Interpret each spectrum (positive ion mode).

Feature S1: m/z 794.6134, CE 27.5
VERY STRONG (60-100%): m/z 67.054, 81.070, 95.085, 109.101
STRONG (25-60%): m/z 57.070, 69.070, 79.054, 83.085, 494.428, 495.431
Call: Low-mass fragments fit 109.101 C8H13+, 95.085 C7H11+, 83.085 C6H11+, 81.070 C6H9+, 79.054 C6H7+, 69.070 C5H9+, 67.054 C5H7+, 57.070 C4H9+.

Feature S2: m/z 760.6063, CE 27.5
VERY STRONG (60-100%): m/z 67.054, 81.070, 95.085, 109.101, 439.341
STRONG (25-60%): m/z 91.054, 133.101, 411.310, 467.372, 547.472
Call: Low-mass fragments fit 133.101 C10H13+, 109.101 C8H13+, 95.085 C7H11+, 91.054 C7H7+, 81.070 C6H9+, 67.054 C5H7+. Possible markers: 91.054 (benzyl or tropylium).

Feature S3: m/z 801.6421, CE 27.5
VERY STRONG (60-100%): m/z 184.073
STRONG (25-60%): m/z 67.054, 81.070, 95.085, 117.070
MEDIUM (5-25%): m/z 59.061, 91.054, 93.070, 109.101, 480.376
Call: Low-mass fragments fit 117.070 C9H9+, 109.101 C8H13+, 95.085 C7H11+, 93.070 C7H9+, 91.054 C7H7+, 81.070 C6H9+, 67.054 C5H7+, 59.061 C2H7N2+. Possible markers: 91.054 (benzyl or tropylium).

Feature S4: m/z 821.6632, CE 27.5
VERY STRONG (60-100%): m/z 67.054 [C5H7+], 81.070 [C6H9+], 95.085 [C7H11+], 109.101 [C8H13+]
STRONG (25-60%): m/z 79.054 [C6H7+], 91.054 [C7H7+], 93.070 [C7H9+], 105.070 [C8H9+], 107.085 [C8H11+], 119.085 [C9H11+]
Call: Tentative composition C51H90NaO6+.

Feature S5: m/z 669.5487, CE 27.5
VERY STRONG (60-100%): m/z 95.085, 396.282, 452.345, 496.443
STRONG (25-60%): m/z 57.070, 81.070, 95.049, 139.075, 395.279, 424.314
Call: Low-mass fragments fit 139.075 C8H11O2+, 95.085 C7H11+, 95.049 C6H7O+, 81.070 C6H9+, 57.070 C4H9+.

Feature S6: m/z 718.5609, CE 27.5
VERY STRONG (60-100%): m/z 67.054 [C5H7+], 81.070 [C6H9+], 95.085 [C7H11+], 421.296
STRONG (25-60%): m/z 79.054 [C6H7+], 85.028 [C4H5O2+], 91.054 [C7H7+], 93.070 [C7H9+], 107.085 [C8H11+], 109.101 [C8H13+]
Call: The ion is C43H76NO7+.

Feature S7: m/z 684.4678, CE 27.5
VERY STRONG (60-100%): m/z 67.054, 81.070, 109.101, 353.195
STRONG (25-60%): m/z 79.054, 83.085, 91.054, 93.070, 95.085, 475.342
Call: Formula candidates: C37H66NO10+ (score 0.75, explains 92%). If C37H66NO10+: main product ions: 475.342 C29H47O5+, 353.195 C19H29O6+, 109.101 C8H13+, 95.085 C7H11+, 93.070 C7H9+, 91.054 C7H7+, 83.085 C6H11+, 81.070 C6H9+, 79.054 C6H7+, 67.054 C5H7+.

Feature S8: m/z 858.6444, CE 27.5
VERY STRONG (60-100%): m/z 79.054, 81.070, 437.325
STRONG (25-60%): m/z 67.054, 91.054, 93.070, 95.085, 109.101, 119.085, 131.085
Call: Low-mass fragments fit 131.085 C10H11+, 119.085 C9H11+, 109.101 C8H13+, 95.085 C7H11+, 93.070 C7H9+, 91.054 C7H7+, 81.070 C6H9+, 79.054 C6H7+, 67.054 C5H7+. Possible markers: 91.054 (benzyl or tropylium).

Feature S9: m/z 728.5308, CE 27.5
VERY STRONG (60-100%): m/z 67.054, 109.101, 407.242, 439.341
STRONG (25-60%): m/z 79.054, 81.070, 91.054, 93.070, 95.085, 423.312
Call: Low-mass fragments fit 109.101 C8H13+, 95.085 C7H11+, 93.070 C7H9+, 91.054 C7H7+, 81.070 C6H9+, 79.054 C6H7+, 67.054 C5H7+. Possible markers: 91.054 (benzyl or tropylium).

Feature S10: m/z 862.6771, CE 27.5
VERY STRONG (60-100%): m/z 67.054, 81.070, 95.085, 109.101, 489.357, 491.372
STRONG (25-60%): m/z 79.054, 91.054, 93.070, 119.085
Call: Low-mass fragments fit 119.085 C9H11+, 109.101 C8H13+, 95.085 C7H11+, 93.070 C7H9+, 91.054 C7H7+, 81.070 C6H9+, 79.054 C6H7+, 67.054 C5H7+. Possible markers: 91.054 (benzyl or tropylium).

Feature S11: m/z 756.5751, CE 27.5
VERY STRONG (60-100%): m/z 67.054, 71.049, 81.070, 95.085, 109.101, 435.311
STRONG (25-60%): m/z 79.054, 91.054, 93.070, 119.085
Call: Formula candidates: C46H78NO7+ (score 0.14, explains 100%); C39H83NO10P+ (score 0.11, explains 100%). Low-mass fragments fit 119.085 C9H11+, 109.101 C8H13+, 95.085 C7H11+, 93.070 C7H9+, 91.054 C7H7+, 81.070 C6H9+, 79.054 C6H7+, 71.049 C4H7O+, 67.054 C5H7+. Possible markers: 91.054 (benzyl or tropylium).

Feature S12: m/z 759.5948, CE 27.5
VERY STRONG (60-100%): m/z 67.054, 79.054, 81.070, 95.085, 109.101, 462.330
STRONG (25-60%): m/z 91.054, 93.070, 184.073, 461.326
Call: Low-mass fragments fit 109.101 C8H13+, 95.085 C7H11+, 93.070 C7H9+, 91.054 C7H7+, 81.070 C6H9+, 79.054 C6H7+, 67.054 C5H7+. Possible markers: 91.054 (benzyl or tropylium).

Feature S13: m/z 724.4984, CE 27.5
VERY STRONG (60-100%): m/z 67.054 [C5H7+], 81.070 [C6H9+], 95.085 [C7H11+], 109.101 [C8H13+]
STRONG (25-60%): m/z 79.054 [C6H7+], 91.054 [C7H7+], 93.070 [C7H9+], 393.226 [C22H33O6+], 435.310 [C26H43O5+], 491.372 [C30H51O5+]
Call: Tentative composition C40H70NO10+. This spectrum alone may not be enough to confirm it.

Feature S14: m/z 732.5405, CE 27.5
VERY STRONG (60-100%): m/z 109.101 [C8H13+], 411.310 [C24H43O5+], 439.341 [C26H47O5+]
STRONG (25-60%): m/z 57.070 [C4H9+], 67.054 [C5H7+], 79.054 [C6H7+], 81.070 [C6H9+], 95.085 [C7H11+], 467.410 [C29H55O4+], 479.371 [C29H51O5+]
Call: Tentative composition C43H74NO8+.

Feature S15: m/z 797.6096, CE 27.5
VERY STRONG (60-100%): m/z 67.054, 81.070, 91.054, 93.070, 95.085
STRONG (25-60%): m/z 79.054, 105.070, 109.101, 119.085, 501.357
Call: Low-mass fragments fit 119.085 C9H11+, 109.101 C8H13+, 105.070 C8H9+, 95.085 C7H11+, 93.070 C7H9+, 91.054 C7H7+, 81.070 C6H9+, 79.054 C6H7+, 67.054 C5H7+. Possible markers: 91.054 (benzyl or tropylium).

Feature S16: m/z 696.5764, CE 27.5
VERY STRONG (60-100%): m/z 423.310 [C25H43O5+], 479.372 [C29H51O5+], 495.440 [C31H59O4+]
STRONG (25-60%): m/z 57.070 [C4H9+], 67.054 [C5H7+], 81.070 [C6H9+], 93.070 [C7H9+], 95.085 [C7H11+], 109.101 [C8H13+], 121.101
Call: Tentative composition C41H78NO7+.

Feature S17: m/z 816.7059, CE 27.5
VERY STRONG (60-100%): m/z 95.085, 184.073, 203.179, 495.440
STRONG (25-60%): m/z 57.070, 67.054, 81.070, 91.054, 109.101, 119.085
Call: Low-mass fragments fit 119.085 C9H11+, 109.101 C8H13+, 95.085 C7H11+, 91.054 C7H7+, 81.070 C6H9+, 67.054 C5H7+, 57.070 C4H9+. Possible markers: 91.054 (benzyl or tropylium).

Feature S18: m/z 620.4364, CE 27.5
VERY STRONG (60-100%): m/z 109.101 [C8H13+], 327.180 [C17H27O6+], 411.310 [C24H43O5+]
STRONG (25-60%): m/z 67.054 [C5H7+], 81.070 [C6H9+], 95.085 [C7H11+], 355.247 [C20H35O5+]
MEDIUM (5-25%): m/z 71.049 [C4H7O+], 184.073, 367.211
Call: Tentative composition C32H62NO10+. This spectrum alone may not be enough to confirm it.
Ranked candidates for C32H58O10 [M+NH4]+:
  Igepal CA, CC(C)(C)CC(C)(C)c1ccc(OCCOCCOCCOCCOCCOCCOCCOCCOCCO)cc1 0.26
  CCCCCCCCc1ccc(OCCOCCOCCOCCOCCOCCOCCOCCOCCO)cc1 0.12
  something else 0.62

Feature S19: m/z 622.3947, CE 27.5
VERY STRONG (60-100%): m/z 67.054 [C5H7+], 81.070 [C6H9+], 393.227 [C22H33O6+]
STRONG (25-60%): m/z 79.054 [C6H7+], 91.054 [C7H7+], 93.070 [C7H9+], 95.086 [C7H11+], 109.101 [C8H13+], 195.138 [C12H19O2+], 423.274 [C24H39O6+ (loss of C10H17NO3)]
Call: Tentative composition C34H56NO9+.

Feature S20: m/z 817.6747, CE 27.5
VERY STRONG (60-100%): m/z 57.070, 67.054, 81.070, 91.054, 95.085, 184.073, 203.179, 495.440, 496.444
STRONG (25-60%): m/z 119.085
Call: Low-mass fragments fit 119.085 C9H11+, 95.085 C7H11+, 91.054 C7H7+, 81.070 C6H9+, 67.054 C5H7+, 57.070 C4H9+. Possible markers: 91.054 (benzyl or tropylium).

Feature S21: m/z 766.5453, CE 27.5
VERY STRONG (60-100%): m/z 67.054 [C5H7+], 81.070 [C6H9+], 95.085 [C7H11+], 109.101 [C8H13+], 393.227 [C22H33O6+], 491.372 [C30H51O5+]
STRONG (25-60%): m/z 79.054 [C6H7+], 91.054 [C7H7+], 93.070 [C7H9+], 461.326 [C28H45O5+]
Call: Tentative composition C43H76NO10+.

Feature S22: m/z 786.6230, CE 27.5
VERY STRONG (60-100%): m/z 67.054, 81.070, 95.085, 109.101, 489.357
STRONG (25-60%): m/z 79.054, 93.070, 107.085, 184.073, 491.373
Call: Low-mass fragments fit 109.101 C8H13+, 107.085 C8H11+, 95.085 C7H11+, 93.070 C7H9+, 81.070 C6H9+, 79.054 C6H7+, 67.054 C5H7+.

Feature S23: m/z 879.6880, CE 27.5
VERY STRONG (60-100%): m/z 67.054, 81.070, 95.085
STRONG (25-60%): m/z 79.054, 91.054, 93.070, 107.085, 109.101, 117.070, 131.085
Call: Low-mass fragments fit 131.085 C10H11+, 117.070 C9H9+, 109.101 C8H13+, 107.085 C8H11+, 95.085 C7H11+, 93.070 C7H9+, 91.054 C7H7+, 81.070 C6H9+, 79.054 C6H7+, 67.054 C5H7+. Possible markers: 91.054 (benzyl or tropylium).

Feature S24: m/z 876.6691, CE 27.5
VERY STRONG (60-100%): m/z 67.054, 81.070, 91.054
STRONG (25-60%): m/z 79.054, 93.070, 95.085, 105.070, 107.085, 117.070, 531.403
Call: Low-mass fragments fit 117.070 C9H9+, 107.085 C8H11+, 105.070 C8H9+, 95.085 C7H11+, 93.070 C7H9+, 91.054 C7H7+, 81.070 C6H9+, 79.054 C6H7+, 67.054 C5H7+. Possible markers: 91.054 (benzyl or tropylium).

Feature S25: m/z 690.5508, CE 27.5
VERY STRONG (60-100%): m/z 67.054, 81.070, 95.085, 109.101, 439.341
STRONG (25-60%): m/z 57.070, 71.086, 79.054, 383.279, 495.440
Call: Low-mass fragments fit 109.101 C8H13+, 95.085 C7H11+, 81.070 C6H9+, 79.054 C6H7+, 71.086 C5H11+, 67.054 C5H7+, 57.070 C4H9+.

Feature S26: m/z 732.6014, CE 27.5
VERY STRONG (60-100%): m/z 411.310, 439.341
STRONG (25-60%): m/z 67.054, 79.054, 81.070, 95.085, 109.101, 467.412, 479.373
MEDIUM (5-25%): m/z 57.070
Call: Low-mass fragments fit 109.101 C8H13+, 95.085 C7H11+, 81.070 C6H9+, 79.054 C6H7+, 67.054 C5H7+, 57.070 C4H9+.

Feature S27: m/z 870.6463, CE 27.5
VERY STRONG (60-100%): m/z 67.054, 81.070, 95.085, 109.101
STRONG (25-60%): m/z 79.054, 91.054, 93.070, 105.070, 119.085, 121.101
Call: Low-mass fragments fit 119.085 C9H11+, 109.101 C8H13+, 105.070 C8H9+, 95.085 C7H11+, 93.070 C7H9+, 91.054 C7H7+, 81.070 C6H9+, 79.054 C6H7+, 67.054 C5H7+. Possible markers: 91.054 (benzyl or tropylium).

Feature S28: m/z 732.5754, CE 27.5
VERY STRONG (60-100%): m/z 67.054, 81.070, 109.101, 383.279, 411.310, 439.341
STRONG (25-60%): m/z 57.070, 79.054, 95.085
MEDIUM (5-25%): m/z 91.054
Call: Formula candidates: C44H78NO7+ (score 0.51, explains 100%). The first would be C44H77NO7 as [M+H]+. If C44H78NO7+: fragments: 439.341 C26H47O5+, 411.310 C24H43O5+, 383.279 C22H39O5+, 109.101 C8H13+, 95.085 C7H11+, 91.054 C7H7+, 81.070 C6H9+, 79.054 C6H7+, 67.054 C5H7+, 57.070 C4H9+.

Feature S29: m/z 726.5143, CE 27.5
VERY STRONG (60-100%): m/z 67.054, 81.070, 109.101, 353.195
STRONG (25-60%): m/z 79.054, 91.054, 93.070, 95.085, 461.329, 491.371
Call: Formula candidates: C40H72NO10+ (score 0.87, explains 96%). If C40H72NO10+: fragment formulas: 491.371 C30H51O5+, 353.195 C19H29O6+, 109.101 C8H13+, 95.085 C7H11+, 93.070 C7H9+, 91.054 C7H7+, 81.070 C6H9+, 79.054 C6H7+, 67.054 C5H7+.

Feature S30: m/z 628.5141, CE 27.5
VERY STRONG (60-100%): m/z 355.248 [C20H35O5+], 411.311 [C24H43O5+], 495.440 [C31H59O4+ (loss of C5H11NO3)]
STRONG (25-60%): m/z 57.070 [C4H9+], 71.049 [C4H7O+], 81.070 [C6H9+], 95.085 [C7H11+], 99.044 [C5H7O2+], 109.101 [C8H13+], 383.279 [C22H39O5+]
Call: Tentative composition C36H70NO7+.
